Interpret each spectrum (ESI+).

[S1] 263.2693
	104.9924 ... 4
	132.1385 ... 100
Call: Best ion formula, uncertain: C14H35N2O2+. Estimated probability 0.74. tR 24.5 min.
Fragment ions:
- m/z 132.1385 C7H18NO+

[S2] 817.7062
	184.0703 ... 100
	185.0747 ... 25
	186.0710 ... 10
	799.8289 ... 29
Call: Best ion formula, uncertain: C47H96N2O6P+. The selected precursor is its M+2 isotope peak. tR 24.2 min.

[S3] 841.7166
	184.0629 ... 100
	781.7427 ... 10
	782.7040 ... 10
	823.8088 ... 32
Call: Likely the lipid SM 44:2;O2 (C49H97N2O6P, [M+H]+). A better scan would help confirm this. Estimated probability 0.76. tR 24.1 min.
Fragment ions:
- m/z 184.0629 C11H8N2O+•

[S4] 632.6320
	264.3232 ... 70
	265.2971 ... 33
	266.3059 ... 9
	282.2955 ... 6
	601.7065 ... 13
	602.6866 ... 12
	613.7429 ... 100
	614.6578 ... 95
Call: Likely inorganic or metal-containing ion. A better scan would help confirm this. Estimated probability 0.78. tR 24.5 min.

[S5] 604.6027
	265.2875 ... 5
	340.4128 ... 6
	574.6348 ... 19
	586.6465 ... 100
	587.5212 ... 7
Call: Likely inorganic or metal-containing ion. Estimated probability 0.65. tR 24.5 min.

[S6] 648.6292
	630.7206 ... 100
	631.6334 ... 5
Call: Best ion formula, uncertain: C42H82NO3+. Another ion of the same compound would help confirm this. Much of the strong signal is not assigned to this ion. tR 24.5 min.

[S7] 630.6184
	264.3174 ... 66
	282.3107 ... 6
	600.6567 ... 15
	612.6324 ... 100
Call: Likely inorganic or metal-containing ion. Estimated probability 0.80. tR 24.4 min.

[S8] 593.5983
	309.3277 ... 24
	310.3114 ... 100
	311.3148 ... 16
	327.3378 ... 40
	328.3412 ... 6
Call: Likely CCCCCCCCCCCCCCCCCC(=O)NCCNC(=O)CCCCCCCCCCCCCCCCC or a close isomer (C38H76N2O2, [M+H]+). Estimated probability 0.75. tR 23.9 min.
Fragment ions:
- m/z 327.3378 C20H43N2O+
- m/z 310.3114 C20H40NO+
- m/z 309.3277 C20H41N2+
Chance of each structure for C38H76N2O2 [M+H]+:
- CCCCCCCCCCCCCCCCCC(=O)NCCNC(=O)CCCCCCCCCCCCCCCCC 0.75
- something else 0.25

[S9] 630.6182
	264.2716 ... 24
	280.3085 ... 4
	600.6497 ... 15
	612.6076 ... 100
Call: Best ion formula, uncertain: C42H80NO2+. Estimated probability 0.70. tR 24.6 min.
Fragment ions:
- m/z 612.6076 C42H78NO+
Chance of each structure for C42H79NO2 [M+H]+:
- N-(3-hydroxyoctadec-4-en-2-yl)tetracosa-2,4-dienamide, CCCCCCCCCCCCCC=CC(O)C(C)NC(=O)C=CC=CCCCCCCCCCCCCCCCCCCC 0.20
- something else 0.80

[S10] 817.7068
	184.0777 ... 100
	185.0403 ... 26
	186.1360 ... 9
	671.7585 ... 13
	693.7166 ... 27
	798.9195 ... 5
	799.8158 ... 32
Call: Best ion formula, uncertain: C47H96N2O6P+. The selected precursor is its M+2 isotope peak. tR 24.1 min.

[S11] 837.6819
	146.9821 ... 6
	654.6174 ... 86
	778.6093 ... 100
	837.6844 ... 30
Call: Tentatively the lipid SM 42:1;O2 (C47H95N2O6P, [M+Na]+). Estimated probability 0.68. tR 24.4 min.
Fragment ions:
- m/z 837.6844 precursor
- m/z 778.6093 C44H86NNaO6P+
- m/z 146.9821 C2H5NaO4P+

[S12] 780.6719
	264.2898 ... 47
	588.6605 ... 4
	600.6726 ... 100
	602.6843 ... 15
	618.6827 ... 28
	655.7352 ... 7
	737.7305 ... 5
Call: The ion is C47H90NO7+. A better scan would help confirm this. tR 24.0 min.

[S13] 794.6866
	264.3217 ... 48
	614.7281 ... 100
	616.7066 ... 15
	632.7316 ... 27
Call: The ion is C48H92NO7+. A better scan would help confirm this. Much of the strong signal is not assigned to this ion. tR 24.4 min.

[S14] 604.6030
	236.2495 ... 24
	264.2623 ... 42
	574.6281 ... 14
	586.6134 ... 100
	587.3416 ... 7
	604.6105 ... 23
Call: The ion is C40H78NO2+. A better scan would help confirm this. Much of the strong signal is not assigned to this ion. tR 24.7 min.

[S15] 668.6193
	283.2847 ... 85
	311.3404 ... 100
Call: Best ion formula, uncertain: C41H82NO5+. A better scan would help confirm this. tR 23.8 min.

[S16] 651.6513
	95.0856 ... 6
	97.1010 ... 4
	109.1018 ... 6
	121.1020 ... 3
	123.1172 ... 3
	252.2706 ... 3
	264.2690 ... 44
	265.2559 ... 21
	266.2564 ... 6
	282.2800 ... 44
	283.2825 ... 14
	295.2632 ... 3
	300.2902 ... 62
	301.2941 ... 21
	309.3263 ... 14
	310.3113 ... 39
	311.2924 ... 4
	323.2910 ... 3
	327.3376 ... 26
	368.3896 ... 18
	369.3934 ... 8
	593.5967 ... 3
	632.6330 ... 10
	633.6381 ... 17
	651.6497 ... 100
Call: Likely inorganic or metal-containing ion. A better scan would help confirm this. Estimated probability 0.78. tR 24.0 min.

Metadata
Mass spectrometer: LTQ Velos ETD
Run type: pooled QC
Method: LC-MS/MS lipidomics positive mode
Project: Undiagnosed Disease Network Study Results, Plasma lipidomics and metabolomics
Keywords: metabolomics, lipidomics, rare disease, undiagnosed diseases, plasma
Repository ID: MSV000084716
